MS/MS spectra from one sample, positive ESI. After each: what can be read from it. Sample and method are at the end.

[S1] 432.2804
89.059 -> I=289 <C4H9O2+>
133.085 -> I=315 <C6H13O3+>
177.111 -> I=128 <C8H17O4+>
221.137 -> I=59 <C10H21O5+>
415.254 -> I=999 <C18H39O10+ (NH3 lost)>
416.258 -> I=178
432.281 -> I=341 <C18H42NO10+ precursor>
Call: Likely Nonaethylene glycol, OCCOCCOCCOCCOCCOCCOCCOCCOCCO (C18H38O10, [M+NH4]+). Class: Organooxygen compounds. Retention 154 s.
Possible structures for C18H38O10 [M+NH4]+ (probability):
  Nonaethylene glycol, OCCOCCOCCOCCOCCOCCOCCOCCOCCO (0.87)
  not listed (0.13)

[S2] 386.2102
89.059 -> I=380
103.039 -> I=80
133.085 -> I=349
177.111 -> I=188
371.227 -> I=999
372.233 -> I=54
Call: Likely magnesium adduct ion: MgC13H34N2O9+. A better scan would help confirm this. Retention 151 s.

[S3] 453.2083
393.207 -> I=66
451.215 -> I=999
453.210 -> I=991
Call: Ion formula probably C18H38KO10+. This ion alone may not settle the call. Retention 156 s.

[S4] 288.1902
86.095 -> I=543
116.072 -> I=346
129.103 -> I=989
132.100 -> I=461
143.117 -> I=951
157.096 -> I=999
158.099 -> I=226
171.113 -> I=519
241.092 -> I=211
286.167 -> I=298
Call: Ion formula probably C13H26N3O4+. A better scan would help confirm this. Retention 136 s.

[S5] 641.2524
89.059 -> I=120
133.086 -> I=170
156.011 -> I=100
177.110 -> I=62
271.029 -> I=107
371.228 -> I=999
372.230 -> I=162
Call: By mass alone: 133.086 C6H13O3+, 89.059 C4H9O2+. Retention 150 s.

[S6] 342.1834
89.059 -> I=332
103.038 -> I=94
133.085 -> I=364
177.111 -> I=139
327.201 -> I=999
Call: Likely magnesium adduct ion: MgC18H28N3S+. Retention 142 s.

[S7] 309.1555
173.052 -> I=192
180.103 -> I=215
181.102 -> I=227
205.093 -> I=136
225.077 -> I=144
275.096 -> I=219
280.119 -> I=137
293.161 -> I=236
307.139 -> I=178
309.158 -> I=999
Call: No annotation. Retention 147 s.

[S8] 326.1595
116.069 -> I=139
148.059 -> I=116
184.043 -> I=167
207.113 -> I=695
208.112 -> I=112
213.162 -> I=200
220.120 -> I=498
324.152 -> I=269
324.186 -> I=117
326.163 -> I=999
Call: Not annotated. Retention 134 s.

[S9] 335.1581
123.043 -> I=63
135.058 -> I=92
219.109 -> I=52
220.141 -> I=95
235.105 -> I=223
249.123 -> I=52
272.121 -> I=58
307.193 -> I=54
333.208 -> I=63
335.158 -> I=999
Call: No confident match or formula. Retention 147 s.

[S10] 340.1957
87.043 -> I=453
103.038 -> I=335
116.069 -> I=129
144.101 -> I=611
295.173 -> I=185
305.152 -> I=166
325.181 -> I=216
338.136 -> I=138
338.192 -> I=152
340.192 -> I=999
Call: Mass differences fit CH3NO to 295.173. Candidate ion formulas, none certain: C14H30NO8+ (score 0.53, explains 51%); C18H30NO3S+ (score 0.33, explains 62%). If C14H30NO8+: assigned ions: 295.173 C13H27O7+, 103.038 C4H7O3+, 87.043 C4H7O2+. Retention 159 s.

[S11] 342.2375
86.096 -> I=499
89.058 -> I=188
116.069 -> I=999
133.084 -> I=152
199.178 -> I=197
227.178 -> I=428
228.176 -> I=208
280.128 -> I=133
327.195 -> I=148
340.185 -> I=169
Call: Ion formula probably C17H32N3O4+. Retention 154 s.

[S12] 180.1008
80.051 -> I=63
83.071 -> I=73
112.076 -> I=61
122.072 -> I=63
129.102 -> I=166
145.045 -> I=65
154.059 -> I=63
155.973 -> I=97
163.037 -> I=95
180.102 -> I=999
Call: Ion formula probably C10H14NO2+. A better scan would help confirm this. Retention 136 s.

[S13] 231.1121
143.073 -> I=118 <C10H9N+•>
156.078 -> I=82
157.090 -> I=87
158.096 -> I=999 <C11H12N+ (C2H3NO2 lost)>
159.097 -> I=254
168.081 -> I=226
188.067 -> I=330
214.086 -> I=779 <C13H12NO2+ (NH3 lost)>
215.085 -> I=125
231.113 -> I=582 <C13H15N2O2+ precursor>
Call: Likely Tetrahydroharman-3-carboxylic acid, CC1NC(C(=O)O)Cc2c1[nH]c1ccccc21 (C13H14N2O2, [M+H]+). A better scan would help confirm this. Retention 143 s.
Possible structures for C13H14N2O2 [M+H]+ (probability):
  Tetrahydroharman-3-carboxylic acid, CC1NC(C(=O)O)Cc2c1[nH]c1ccccc21 (0.77)
  not listed (0.23)

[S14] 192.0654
119.088 -> I=56
128.049 -> I=106 <C9H6N+ (CH2O2 + H2O lost)>
146.059 -> I=999 <C9H8NO+ (CH2O2 lost)>
147.060 -> I=79
161.017 -> I=48
167.976 -> I=103
172.058 -> I=73
178.062 -> I=48
190.066 -> I=48
192.064 -> I=770 <C10H10NO3+ precursor>
Call: [M+H]+ of C10H9NO3; a weak lead is 5-hydroxyindole-3-acetic acid, O=C(O)Cc1c[nH]c2ccc(O)cc12 or something close to it. A better scan would help confirm this. Retention 143 s.
Possible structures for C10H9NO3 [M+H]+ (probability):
  5-hydroxyindole-3-acetic acid, O=C(O)Cc1c[nH]c2ccc(O)cc12 (0.13)
  (2-oxo-2,3-dihydro-1H-indol-3-yl)acetic acid, O=C(O)CC1C(O)=Nc2ccccc21 (0.08)
  not listed (0.79)

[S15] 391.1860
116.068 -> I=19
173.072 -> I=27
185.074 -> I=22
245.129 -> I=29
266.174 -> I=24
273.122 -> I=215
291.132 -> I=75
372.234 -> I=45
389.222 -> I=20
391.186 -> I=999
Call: No annotation. Retention 158 s.

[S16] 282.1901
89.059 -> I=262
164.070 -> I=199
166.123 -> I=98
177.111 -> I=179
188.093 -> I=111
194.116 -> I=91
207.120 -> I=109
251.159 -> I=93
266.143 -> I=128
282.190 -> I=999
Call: Ion formula probably C12H28NO6+. Retention 147 s.

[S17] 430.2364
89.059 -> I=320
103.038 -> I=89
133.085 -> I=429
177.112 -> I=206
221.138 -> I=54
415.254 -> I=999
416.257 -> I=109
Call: By mass alone: 103.038 C4H7O3+, 89.059 C4H9O2+. Retention 159 s.

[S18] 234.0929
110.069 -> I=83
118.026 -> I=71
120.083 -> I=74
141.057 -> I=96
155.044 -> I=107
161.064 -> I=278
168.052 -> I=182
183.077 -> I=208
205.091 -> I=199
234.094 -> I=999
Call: Not annotated. Retention 158 s.

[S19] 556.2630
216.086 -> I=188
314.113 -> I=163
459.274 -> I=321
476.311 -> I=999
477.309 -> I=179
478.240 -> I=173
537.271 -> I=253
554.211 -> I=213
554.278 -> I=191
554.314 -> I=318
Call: Ion formula probably C20H46NO14S+. This spectrum alone may not be enough to confirm it. Retention 153 s.

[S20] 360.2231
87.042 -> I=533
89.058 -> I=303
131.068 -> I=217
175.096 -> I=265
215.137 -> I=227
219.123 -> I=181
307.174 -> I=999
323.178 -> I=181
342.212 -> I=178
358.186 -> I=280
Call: Mass differences fit H2O to 342.212. Retention 134 s.

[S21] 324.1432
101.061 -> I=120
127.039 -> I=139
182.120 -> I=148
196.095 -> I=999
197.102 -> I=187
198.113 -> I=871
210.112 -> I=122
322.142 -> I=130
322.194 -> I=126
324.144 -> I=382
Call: By mass alone: 127.039 C6H7O3+. Retention 145 s.

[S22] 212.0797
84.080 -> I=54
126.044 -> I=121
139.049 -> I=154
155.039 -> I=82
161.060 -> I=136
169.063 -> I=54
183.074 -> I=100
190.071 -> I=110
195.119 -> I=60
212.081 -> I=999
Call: By mass alone: 139.049 C6H7N2O2+. Retention 152 s.

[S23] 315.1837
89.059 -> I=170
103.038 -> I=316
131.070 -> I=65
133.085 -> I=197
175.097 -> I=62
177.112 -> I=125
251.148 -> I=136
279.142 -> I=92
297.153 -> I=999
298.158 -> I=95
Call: Likely magnesium adduct ion: MgC15H31O3S+. Retention 131 s.

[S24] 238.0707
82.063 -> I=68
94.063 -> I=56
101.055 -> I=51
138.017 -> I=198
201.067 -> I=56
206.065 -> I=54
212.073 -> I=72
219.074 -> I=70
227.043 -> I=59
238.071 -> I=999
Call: The ion is C11H12NO5+. This ion alone may not settle the call. Retention 138 s.

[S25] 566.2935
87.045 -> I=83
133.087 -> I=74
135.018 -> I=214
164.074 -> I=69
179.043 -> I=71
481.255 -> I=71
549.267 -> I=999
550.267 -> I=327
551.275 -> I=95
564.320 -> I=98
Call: Mass differences fit NH3 to 549.267. By mass alone: 87.045 C4H7O2+. Retention 155 s.

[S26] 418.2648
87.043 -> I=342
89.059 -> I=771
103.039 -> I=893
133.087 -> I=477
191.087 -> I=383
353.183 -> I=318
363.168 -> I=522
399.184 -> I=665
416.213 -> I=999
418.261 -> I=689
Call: By mass alone: 103.039 C4H7O3+, 89.059 C4H9O2+, 87.043 C4H7O2+. Retention 153 s.

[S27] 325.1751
148.062 -> I=29 <C8H8N2O+•>
189.102 -> I=16 <C11H13N2O+>
207.112 -> I=211 <C11H15N2O2+>
208.113 -> I=29
220.120 -> I=72 <C12H16N2O2+•>
225.120 -> I=20
226.126 -> I=15
265.124 -> I=21
323.143 -> I=17
325.175 -> I=999 <C16H25N2O5+ precursor>
Call: Ion formula probably C16H25N2O5+. A better scan would help confirm this. Retention 131 s.

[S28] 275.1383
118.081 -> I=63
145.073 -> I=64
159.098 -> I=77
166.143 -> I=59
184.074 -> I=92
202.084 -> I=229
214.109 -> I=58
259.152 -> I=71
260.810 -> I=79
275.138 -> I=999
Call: Mass differences fit C3H9NO2 to 184.074. Retention 147 s.

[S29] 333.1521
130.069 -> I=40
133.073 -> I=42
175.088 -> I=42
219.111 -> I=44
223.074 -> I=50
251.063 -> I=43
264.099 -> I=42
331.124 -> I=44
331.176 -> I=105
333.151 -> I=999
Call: Ion formula probably C13H26NaO8+. This ion alone may not settle the call. Retention 153 s.

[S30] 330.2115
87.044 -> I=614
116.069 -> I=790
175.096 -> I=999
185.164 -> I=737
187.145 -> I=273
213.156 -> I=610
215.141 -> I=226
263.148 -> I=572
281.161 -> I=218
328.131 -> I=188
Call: By mass alone: 87.044 C4H7O2+. Retention 135 s.

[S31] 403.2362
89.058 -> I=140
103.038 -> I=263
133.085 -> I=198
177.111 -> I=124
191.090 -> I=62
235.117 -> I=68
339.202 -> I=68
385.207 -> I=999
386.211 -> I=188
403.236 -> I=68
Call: Likely magnesium adduct ion: MgC14H36N4O6Na+. Retention 152 s.

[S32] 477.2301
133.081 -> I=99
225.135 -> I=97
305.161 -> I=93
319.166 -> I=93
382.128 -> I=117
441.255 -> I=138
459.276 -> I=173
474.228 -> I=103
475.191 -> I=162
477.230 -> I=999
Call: Ion formula probably C20H38NaO11+. This ion alone may not settle the call. Retention 155 s.

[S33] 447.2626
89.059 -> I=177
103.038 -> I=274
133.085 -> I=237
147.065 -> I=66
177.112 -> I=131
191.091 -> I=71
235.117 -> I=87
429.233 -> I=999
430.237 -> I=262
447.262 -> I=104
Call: By mass alone: 103.038 C4H7O3+, 89.059 C4H9O2+. Retention 158 s.

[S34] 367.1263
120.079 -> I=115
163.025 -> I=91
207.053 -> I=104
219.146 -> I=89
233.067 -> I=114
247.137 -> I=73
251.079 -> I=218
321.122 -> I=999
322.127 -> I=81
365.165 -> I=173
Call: Ion formula probably C18H18F3N2O3+. Retention 130 s.

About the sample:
Organism: Homo sapiens
Acquired on: maXis
Study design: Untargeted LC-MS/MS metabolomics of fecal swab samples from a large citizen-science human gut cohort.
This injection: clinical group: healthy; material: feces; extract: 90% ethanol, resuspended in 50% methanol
Project: AmericanGut3K dataset
Keywords: Fecal
MassIVE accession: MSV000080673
